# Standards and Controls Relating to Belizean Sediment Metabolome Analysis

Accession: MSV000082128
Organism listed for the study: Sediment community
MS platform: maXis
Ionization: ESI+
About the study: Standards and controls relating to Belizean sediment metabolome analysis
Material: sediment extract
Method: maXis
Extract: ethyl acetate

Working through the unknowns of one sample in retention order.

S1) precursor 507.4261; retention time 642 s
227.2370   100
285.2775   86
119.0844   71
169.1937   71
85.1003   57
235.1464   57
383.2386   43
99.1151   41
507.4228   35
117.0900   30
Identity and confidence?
By mass alone: 169.1937 C12H25+, 119.0844 C9H11+, 117.0900 C6H13O2+, 85.1003 C6H13+.

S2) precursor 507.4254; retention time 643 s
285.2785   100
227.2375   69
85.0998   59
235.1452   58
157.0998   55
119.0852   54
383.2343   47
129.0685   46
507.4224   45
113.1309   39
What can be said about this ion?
By mass alone: 157.0998 C12H13+, 129.0685 C10H9+, 119.0852 C9H11+.

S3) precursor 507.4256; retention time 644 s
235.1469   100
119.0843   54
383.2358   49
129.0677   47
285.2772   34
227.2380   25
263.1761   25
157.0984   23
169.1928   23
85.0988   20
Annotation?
Ion formula probably C28H59O7+. This scan alone may not settle the call.

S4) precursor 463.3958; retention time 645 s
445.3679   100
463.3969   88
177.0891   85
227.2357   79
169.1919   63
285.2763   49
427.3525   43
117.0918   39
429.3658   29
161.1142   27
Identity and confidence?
No confident match or formula.

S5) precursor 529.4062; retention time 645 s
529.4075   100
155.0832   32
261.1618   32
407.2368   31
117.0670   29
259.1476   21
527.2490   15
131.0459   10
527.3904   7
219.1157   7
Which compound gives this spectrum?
Not annotated.

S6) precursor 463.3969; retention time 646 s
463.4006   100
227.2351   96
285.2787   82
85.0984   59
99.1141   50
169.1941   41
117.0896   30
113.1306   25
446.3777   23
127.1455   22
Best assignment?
By mass alone: 169.1941 C12H25+.

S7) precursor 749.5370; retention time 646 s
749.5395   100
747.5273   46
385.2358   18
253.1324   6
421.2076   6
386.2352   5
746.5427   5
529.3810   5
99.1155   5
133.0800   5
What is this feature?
By mass alone: 99.1155 C7H15+.

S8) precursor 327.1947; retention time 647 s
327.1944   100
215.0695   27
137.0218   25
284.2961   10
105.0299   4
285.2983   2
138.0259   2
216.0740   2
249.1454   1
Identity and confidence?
Tentatively Octabenzone, CCCCCCCCOc1ccc(C(=O)c2ccccc2)c(O)c1 (C21H26O3, [M+H]+). Class: Benzene and substituted derivatives. This scan alone may not settle the call.
Peak assignments: 327.1944 C21H27O3+ (precursor) | 215.0695 C13H11O3+ | 137.0218 C7H5O3+
Candidates for C21H26O3 [M+H]+, with the chance of each: Octabenzone, CCCCCCCCOc1ccc(C(=O)c2ccccc2)c(O)c1, p=0.53 | [4-(2-ethylhexoxy)-2-hydroxyphenyl]-phenylmethanone, CCCCC(CC)COc1ccc(C(=O)c2ccccc2)c(O)c1, p=0.04 | [2,4-bis[(2-methylpropan-2-yl)oxy]phenyl]-phenylmethanone, CC(C)(C)Oc1ccc(C(=O)c2ccccc2)c(OC(C)(C)C)c1, p=0.03 | other, p=0.40

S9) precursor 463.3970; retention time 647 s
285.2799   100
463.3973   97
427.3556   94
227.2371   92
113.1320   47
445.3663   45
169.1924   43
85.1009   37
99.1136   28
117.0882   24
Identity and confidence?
By mass alone: 113.1320 C8H17+, 85.1009 C6H13+.

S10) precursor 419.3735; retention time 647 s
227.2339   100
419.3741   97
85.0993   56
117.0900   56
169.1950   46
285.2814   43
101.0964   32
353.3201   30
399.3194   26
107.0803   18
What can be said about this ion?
By mass alone: 117.0900 C6H13O2+, 107.0803 C3H11N2O2+.

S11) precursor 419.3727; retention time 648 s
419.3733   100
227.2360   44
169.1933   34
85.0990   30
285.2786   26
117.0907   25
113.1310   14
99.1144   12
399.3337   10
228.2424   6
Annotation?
By mass alone: 169.1933 C12H25+, 117.0907 C6H13O2+, 113.1310 C8H17+.

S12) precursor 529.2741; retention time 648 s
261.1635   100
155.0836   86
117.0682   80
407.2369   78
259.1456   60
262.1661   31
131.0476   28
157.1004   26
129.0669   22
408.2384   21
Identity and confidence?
By mass alone: 157.1004 C12H13+.

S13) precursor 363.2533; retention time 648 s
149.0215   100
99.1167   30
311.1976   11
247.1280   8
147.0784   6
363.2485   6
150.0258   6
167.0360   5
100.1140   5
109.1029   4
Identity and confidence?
Ion formula probably C22H35O4+. This scan alone may not settle the call.
Peak assignments: 363.2485 C22H35O4+ (precursor) | 311.1976 C21H27O2+ | 149.0215 C8H5O3+ | 99.1167 C7H15+
Candidates for C22H34O4 [M+H]+, with the chance of each: Diheptyl phthalate, CCCCCCCOC(=O)c1ccccc1C(=O)OCCCCCCC, p=0.07 | Diisoheptyl phthalate, CC(C)CCCCOC(=O)c1ccccc1C(=O)OCCCCC(C)C, p=0.04 | other, p=0.89

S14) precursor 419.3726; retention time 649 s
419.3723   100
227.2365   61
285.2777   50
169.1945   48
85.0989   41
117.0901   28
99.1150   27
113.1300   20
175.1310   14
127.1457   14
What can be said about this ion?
C24H51O5+; most likely C24H50O5 as [M+H]+. No structure assigned.

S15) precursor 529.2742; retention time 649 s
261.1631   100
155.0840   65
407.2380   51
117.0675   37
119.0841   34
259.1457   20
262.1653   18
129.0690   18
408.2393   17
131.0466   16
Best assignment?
By mass alone: 155.0840 C12H11+, 129.0690 C10H9+, 119.0841 C9H11+.

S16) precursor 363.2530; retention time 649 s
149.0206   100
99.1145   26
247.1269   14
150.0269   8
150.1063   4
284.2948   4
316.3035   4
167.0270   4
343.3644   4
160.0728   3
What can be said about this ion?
The ion is C22H35O4+. This scan alone may not settle the call. Some main peaks are unassigned, so the spectrum may be mixed.

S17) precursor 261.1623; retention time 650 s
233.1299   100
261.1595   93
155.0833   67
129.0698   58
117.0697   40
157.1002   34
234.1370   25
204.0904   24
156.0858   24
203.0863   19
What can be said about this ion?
Losses from the precursor: C2H4 to 233.1299. By mass alone: 157.1002 C12H13+, 117.0697 C9H9+.

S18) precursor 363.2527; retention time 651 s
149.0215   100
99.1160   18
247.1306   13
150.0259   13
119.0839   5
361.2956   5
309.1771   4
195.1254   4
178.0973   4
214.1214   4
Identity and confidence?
Tentatively Diheptyl phthalate, CCCCCCCOC(=O)c1ccccc1C(=O)OCCCCCCC or a related isomer (C22H34O4, [M+H]+). Class: Benzene and substituted derivatives.
Peak assignments: 247.1306 C15H19O3+ | 149.0215 C8H5O3+ | 119.0839 C9H11+ | 99.1160 C7H15+
Candidates for C22H34O4 [M+H]+, with the chance of each: Diisoheptyl phthalate, CC(C)CCCCOC(=O)c1ccccc1C(=O)OCCCCC(C)C, p=0.24 | Diheptyl phthalate, CCCCCCCOC(=O)c1ccccc1C(=O)OCCCCCCC, p=0.13 | bis(4-methylhexyl) benzene-1,2-dicarboxylate, CCC(C)CCCOC(=O)c1ccccc1C(=O)OCCCC(C)CC, p=0.08 | bis(4,4-dimethylpentyl) benzene-1,2-dicarboxylate, CC(C)(C)CCCOC(=O)c1ccccc1C(=O)OCCCC(C)(C)C, p=0.06 | bis(2,4-dimethylpentan-3-yl) benzene-1,2-dicarboxylate, CC(C)C(OC(=O)c1ccccc1C(=O)OC(C(C)C)C(C)C)C(C)C, p=0.04 | other, p=0.45

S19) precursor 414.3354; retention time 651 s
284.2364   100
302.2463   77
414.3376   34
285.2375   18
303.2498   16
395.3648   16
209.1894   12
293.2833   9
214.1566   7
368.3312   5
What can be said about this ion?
Formula candidates: C27H44NO2+ (46% of fragment height). The first would be C27H43NO2 as [M+H]+. If C27H44NO2+: fragment formulas: 302.2463 C20H32NO+, 284.2364 C20H30N+, 214.1566 C15H20N+, 209.1894 C14H25O+.

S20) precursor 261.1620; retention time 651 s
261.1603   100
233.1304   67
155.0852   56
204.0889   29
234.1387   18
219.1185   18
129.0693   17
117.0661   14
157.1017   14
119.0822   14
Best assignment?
Losses from the precursor: C2H4 to 233.1304. By mass alone: 129.0693 C10H9+.

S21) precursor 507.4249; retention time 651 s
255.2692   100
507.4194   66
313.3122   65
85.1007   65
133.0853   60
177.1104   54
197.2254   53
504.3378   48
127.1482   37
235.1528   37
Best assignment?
Ion formula probably C28H59O7+.

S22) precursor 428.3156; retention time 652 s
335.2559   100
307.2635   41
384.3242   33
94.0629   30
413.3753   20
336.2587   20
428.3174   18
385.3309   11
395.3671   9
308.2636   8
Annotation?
Ion formula probably C27H42NO3+.
Peak assignments: 428.3174 C27H42NO3+ (precursor) | 384.3242 C26H42NO+ | 335.2559 C21H35O3+

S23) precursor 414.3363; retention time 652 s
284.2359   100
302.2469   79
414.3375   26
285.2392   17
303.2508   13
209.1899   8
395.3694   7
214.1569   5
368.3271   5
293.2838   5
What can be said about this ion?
Formula candidates: C27H44NO2+ (48% of fragment height). The first would be C27H43NO2 as [M+H]+. If C27H44NO2+: fragments: 368.3271 C26H42N+, 302.2469 C20H32NO+, 284.2359 C20H30N+, 214.1569 C15H20N+.

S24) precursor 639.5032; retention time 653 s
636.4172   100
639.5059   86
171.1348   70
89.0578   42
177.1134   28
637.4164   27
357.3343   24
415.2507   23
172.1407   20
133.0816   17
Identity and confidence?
No annotation.

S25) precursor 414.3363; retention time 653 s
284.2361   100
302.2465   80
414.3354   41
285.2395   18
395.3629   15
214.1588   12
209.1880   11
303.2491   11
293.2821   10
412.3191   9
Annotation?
Formula candidates: C27H44NO2+ (55% of fragment height). The first would be C27H43NO2 as [M+H]+. If C27H44NO2+: fragment formulas: 302.2465 C20H32NO+, 293.2821 C20H37O+, 284.2361 C20H30N+, 209.1880 C14H25O+.

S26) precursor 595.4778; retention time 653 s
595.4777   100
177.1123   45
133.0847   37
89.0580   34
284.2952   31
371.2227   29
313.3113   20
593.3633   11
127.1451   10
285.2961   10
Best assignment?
By mass alone: 133.0847 C6H13O3+.

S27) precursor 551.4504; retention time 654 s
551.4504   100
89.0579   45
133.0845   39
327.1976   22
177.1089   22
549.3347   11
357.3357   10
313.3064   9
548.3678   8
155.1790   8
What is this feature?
By mass alone: 155.1790 C11H23+.

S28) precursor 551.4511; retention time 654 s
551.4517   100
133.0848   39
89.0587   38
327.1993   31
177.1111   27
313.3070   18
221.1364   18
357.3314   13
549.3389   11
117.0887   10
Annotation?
Formula candidates: C30H63O8+ (61% of fragment height). The first would be C30H62O8 as [M+H]+. If C30H63O8+: peaks explained: 327.1993 C14H31O8+, 313.3070 C20H41O2+.

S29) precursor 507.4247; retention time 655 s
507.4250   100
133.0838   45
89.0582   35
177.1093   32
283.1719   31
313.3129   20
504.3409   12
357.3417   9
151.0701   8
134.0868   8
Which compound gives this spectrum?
C28H59O7+; most likely C28H58O7 as [M+H]+. No structure assigned.

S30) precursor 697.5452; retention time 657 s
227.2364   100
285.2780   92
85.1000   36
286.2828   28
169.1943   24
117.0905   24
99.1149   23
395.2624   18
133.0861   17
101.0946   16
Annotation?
Ion formula probably C37H77O11+.

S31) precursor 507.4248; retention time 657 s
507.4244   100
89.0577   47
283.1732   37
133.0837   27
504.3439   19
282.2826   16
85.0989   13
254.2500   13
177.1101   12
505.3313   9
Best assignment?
Ion formula probably C28H59O7+.

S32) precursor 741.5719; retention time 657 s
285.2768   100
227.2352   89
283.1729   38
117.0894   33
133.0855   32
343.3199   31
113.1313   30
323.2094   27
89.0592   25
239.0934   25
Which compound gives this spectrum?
By mass alone: 133.0855 C6H13O3+, 113.1313 C8H17+, 89.0592 C4H9O2+.

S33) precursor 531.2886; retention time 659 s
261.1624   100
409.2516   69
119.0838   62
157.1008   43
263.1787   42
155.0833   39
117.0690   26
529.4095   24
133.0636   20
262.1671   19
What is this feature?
By mass alone: 157.1008 C12H13+, 117.0690 C9H9+.

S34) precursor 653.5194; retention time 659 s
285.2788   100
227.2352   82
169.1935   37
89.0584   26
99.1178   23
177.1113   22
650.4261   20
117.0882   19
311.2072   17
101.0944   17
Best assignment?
Ion formula probably C35H73O10+.
